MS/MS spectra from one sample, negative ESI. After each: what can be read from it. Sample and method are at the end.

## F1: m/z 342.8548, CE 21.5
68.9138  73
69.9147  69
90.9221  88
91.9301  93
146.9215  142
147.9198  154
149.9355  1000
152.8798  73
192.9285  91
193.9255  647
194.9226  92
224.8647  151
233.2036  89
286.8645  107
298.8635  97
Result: Reads as inorganic or metal-containing ion. Retention 235 s.

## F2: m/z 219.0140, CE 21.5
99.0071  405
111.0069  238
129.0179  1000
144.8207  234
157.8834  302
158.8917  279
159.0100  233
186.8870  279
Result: Ion formula probably C7H7O8-. The spectrum may be mixed. Retention 235 s.

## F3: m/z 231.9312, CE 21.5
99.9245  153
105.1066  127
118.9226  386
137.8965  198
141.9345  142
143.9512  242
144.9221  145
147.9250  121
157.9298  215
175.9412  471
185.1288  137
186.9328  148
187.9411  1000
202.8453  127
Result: Reads as inorganic or metal-containing ion. Retention 235 s.

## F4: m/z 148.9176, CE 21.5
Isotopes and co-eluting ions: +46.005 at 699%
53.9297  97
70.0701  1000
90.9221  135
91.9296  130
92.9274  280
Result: Reads as inorganic or metal-containing ion. This scan alone may not settle the call. Retention 235 s.

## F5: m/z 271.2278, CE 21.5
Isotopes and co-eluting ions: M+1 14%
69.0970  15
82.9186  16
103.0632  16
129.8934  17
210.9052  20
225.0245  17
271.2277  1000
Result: Composition C16H31O3-; not identified further. This scan alone may not settle the call. Retention 236 s.

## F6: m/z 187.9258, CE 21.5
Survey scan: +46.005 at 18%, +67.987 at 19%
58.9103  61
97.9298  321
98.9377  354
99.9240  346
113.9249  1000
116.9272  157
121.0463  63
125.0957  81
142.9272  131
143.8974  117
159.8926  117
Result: Reads as inorganic or metal-containing ion. Retention 236 s.

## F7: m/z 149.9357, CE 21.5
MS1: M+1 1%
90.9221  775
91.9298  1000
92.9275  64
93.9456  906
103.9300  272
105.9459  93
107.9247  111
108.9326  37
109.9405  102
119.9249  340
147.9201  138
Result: Reads as inorganic or metal-containing ion. Retention 236 s.

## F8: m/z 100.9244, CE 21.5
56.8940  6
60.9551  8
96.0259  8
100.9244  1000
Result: Reads as inorganic or metal-containing ion. This scan alone may not settle the call. The spectrum may be mixed. Retention 237 s.

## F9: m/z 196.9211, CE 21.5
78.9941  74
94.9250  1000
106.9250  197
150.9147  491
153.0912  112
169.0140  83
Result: Reads as inorganic or metal-containing ion. This scan alone may not settle the call. Retention 237 s.

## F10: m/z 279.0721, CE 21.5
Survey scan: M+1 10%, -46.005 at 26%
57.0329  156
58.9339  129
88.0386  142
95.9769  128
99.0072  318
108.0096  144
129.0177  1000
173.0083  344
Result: Ion formula probably C10H15O9-. This scan alone may not settle the call. Some main peaks are unassigned, so the spectrum may be mixed. Retention 237 s.

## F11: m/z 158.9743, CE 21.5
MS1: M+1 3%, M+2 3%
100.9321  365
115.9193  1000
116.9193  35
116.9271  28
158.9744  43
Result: Reads as inorganic or metal-containing ion. Retention 238 s.

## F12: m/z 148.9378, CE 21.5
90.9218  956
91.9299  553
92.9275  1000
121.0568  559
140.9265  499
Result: Reads as inorganic or metal-containing ion. The spectrum may be mixed. Retention 238 s.

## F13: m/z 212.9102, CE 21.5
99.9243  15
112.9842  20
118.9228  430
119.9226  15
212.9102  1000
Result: Reads as inorganic or metal-containing ion. Retention 239 s.

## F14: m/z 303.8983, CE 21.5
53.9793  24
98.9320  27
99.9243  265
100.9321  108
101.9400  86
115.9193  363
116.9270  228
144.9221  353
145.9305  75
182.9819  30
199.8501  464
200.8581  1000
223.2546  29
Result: Reads as inorganic or metal-containing ion. Retention 239 s.

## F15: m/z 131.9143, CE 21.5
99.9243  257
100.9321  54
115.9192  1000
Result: Reads as inorganic or metal-containing ion. This scan alone may not settle the call. Retention 239 s.

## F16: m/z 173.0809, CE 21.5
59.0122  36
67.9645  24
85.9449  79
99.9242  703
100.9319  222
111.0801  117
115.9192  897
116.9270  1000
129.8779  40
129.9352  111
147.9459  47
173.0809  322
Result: Reads as inorganic or metal-containing ion. Retention 240 s.

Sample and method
Sample origin: Solanum lycopersicum
Mass spectrometer: Thermo Q Exactive Plus Orbitrap
Material: roots
Strain: Moneymaker
Method: C30 reversed phase, negative mode
Treatment: hypoxia (48 h waterlogging)
Extract: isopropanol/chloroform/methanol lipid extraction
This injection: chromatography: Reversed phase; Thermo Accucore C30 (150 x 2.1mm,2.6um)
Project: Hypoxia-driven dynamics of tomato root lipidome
